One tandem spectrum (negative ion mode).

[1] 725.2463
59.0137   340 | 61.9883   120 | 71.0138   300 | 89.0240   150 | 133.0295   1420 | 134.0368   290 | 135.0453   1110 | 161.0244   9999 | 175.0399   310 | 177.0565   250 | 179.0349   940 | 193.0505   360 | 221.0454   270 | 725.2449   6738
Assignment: Formula candidates: C37H41O15- 0.42. CE 27.5.

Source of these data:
Species named by the depositors: Coptis chinensis
Instrument: Q Exactive
Title: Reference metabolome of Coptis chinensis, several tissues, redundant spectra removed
